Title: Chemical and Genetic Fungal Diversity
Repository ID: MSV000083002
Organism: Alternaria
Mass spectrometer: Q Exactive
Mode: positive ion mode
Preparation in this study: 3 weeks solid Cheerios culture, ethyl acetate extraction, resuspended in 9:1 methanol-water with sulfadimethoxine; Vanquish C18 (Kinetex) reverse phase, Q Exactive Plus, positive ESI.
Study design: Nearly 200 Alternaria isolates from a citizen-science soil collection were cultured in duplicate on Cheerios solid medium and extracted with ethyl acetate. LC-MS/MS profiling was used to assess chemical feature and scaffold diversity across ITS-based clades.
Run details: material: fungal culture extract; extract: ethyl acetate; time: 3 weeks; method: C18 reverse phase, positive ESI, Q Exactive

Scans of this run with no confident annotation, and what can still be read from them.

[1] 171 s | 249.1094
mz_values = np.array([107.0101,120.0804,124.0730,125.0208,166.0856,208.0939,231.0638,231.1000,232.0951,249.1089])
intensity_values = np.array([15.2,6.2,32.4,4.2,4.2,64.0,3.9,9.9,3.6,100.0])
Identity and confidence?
Ion formula probably C12H18NaO4+. This ion alone may not settle the call.

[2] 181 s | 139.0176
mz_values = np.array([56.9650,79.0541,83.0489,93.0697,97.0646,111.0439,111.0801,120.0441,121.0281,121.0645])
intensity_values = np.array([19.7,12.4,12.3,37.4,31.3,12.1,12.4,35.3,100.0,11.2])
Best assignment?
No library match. Formula: undetermined.

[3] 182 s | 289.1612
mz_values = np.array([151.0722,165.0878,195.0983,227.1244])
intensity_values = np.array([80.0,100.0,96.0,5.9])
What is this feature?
Composition C10H21N6O4+; not identified further.
Peak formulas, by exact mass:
- 227.1244 = C8H15N6O2+ loss of C2H6O2
- 195.0983 = C7H11N6O+ loss of C3H10O3

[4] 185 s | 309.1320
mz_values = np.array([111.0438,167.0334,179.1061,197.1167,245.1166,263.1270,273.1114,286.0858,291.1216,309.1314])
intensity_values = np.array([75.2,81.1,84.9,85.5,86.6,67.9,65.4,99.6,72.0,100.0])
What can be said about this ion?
C16H21O6+; most likely C16H20O6 as [M+H]+. No structure assigned.
Peak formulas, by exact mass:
- 309.1314 = C16H21O6+ precursor
- 291.1216 = C16H19O5+ loss of H2O
- 273.1114 = C16H17O4+ loss of 2 H2O
- 263.1270 = C15H19O4+ loss of CH2O2
- 245.1166 = C15H17O3+ loss of CH2O2 + H2O
- 197.1167 = C11H17O3+ loss of C5H4O3
- 179.1061 = C11H15O2+ loss of C5H6O4
- 167.0334 = C8H7O4+ loss of C8H14O2
- 111.0438 = C6H7O2+ loss of C10H14O4
Candidates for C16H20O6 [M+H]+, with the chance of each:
- Nemanifuranone F, CC=CC1(C(C)CC2=C(C)C(=O)C(O)O2)OC(=O)C(O)=C1C 0.07
- Cornexistin, CC=C1CC2=C(C(=O)OC2=O)C(CCC)C(O)C(=O)CC1O 0.04
- not listed 0.89

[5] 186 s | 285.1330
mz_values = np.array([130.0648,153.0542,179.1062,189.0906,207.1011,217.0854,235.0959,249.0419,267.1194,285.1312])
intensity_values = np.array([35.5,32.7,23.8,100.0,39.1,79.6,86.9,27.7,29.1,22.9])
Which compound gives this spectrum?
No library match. Ranked ion formulas (unconfirmed): C14H21O6+ (69% of fragment height). By mass alone: 153.0542 C8H9O3+, 130.0648 C9H8N+. Possible markers: 130.0648 (indole methylene).

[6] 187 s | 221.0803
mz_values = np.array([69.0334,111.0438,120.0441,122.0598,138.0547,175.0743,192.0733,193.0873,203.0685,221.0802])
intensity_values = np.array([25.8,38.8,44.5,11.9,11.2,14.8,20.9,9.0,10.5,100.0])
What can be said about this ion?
Composition C12H13O4+; not identified further.

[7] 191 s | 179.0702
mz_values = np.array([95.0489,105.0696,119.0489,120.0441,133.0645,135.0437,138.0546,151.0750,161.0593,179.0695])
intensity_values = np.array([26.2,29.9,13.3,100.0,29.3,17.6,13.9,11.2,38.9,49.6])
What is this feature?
C10H11O3+; most likely C10H10O3 as [M+H]+. No structure assigned.
Peak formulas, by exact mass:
- 179.0695 = C10H11O3+ precursor
- 161.0593 = C10H9O2+ loss of H2O
- 151.0750 = C9H11O2+ loss of CO
- 135.0437 = C8H7O2+ loss of C2H4O
- 133.0645 = C9H9O+ loss of CH2O2
- 119.0489 = C8H7O+ loss of C2H4O2
- 105.0696 = C8H9+ loss of C2H2O3
- 95.0489 = C6H7O+ loss of C4H4O2

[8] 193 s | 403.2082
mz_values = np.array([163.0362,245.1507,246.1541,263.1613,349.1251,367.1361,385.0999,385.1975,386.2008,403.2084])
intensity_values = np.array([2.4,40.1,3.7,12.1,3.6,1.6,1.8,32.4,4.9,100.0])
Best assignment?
C21H32NaO6+; most likely C21H32O6 as [M+Na]+. No structure assigned.
Peak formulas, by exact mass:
- 403.2084 = C21H32NaO6+ precursor
- 385.1975 = C21H30NaO5+ loss of H2O
- 263.1613 = C14H24NaO3+ loss of C7H8O3
- 245.1507 = C14H22NaO2+ loss of C7H10O4
- 163.0362 = C7H8NaO3+
